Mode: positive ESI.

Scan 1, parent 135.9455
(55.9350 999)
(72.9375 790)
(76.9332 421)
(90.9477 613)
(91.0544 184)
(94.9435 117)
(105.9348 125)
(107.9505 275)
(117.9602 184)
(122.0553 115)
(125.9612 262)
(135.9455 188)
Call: Reads as inorganic or metal-containing ion. Estimated probability 0.80. RT = 2.6 min

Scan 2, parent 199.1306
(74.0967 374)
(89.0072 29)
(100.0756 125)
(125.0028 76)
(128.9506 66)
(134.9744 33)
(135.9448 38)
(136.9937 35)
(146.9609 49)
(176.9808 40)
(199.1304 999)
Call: Best ion formula, uncertain: C14H16N+. What was isolated is the M+1 isotope of that ion. RT = 2.7 min

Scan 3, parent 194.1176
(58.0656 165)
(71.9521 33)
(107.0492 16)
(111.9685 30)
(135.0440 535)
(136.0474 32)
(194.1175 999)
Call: [M]+ of C11H16NO2; best candidate, uncertain: (4-carboxyphenyl)methyl-trimethylazanium, C[N+](C)(C)Cc1ccc(C(=O)O)cc1. Estimated probability 0.57. RT = 2.6 min.
Candidates for C11H16NO2 [M]+, with the chance of each: (4-carboxyphenyl)methyl-trimethylazanium, C[N+](C)(C)Cc1ccc(C(=O)O)cc1, p=0.57 | (3-carboxyphenyl)methyl-trimethylazanium, C[N+](C)(C)Cc1cccc(C(=O)O)c1, p=0.06 | other, p=0.37
Annotated peaks: 58.0656: C3H8N+ | 135.0440: C8H7O2+ loss of C3H9N | 194.1175: precursor

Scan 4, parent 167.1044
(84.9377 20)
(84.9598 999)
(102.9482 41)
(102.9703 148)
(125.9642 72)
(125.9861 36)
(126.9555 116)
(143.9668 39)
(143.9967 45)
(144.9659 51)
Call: Reads as inorganic or metal-containing ion. Estimated probability 0.80. RT = 2.7 min

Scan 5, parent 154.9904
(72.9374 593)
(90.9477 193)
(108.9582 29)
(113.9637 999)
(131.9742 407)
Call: Reads as inorganic or metal-containing ion. Estimated probability 0.80. RT = 2.7 min

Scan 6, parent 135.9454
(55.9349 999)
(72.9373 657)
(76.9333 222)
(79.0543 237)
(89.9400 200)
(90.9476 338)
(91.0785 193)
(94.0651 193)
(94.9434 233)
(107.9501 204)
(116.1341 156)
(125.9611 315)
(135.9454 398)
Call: Reads as inorganic or metal-containing ion. Estimated probability 0.80. RT = 3.1 min

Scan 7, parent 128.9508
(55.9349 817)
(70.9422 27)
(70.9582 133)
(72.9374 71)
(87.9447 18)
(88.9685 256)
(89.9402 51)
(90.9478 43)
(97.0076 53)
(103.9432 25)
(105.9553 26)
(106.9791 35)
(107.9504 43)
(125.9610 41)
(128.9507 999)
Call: Reads as inorganic or metal-containing ion. Estimated probability 0.80. RT = 2.7 min

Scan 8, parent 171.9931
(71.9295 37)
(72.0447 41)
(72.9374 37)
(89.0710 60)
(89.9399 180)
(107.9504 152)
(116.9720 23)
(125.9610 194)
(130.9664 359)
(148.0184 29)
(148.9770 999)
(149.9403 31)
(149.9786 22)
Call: Reads as inorganic or metal-containing ion. Estimated probability 0.80. RT = 2.7 min

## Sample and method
MS platform: Q Exactive
Sample: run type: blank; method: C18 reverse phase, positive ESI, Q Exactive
Data set: ABX 3D Mouse Plates 17-21
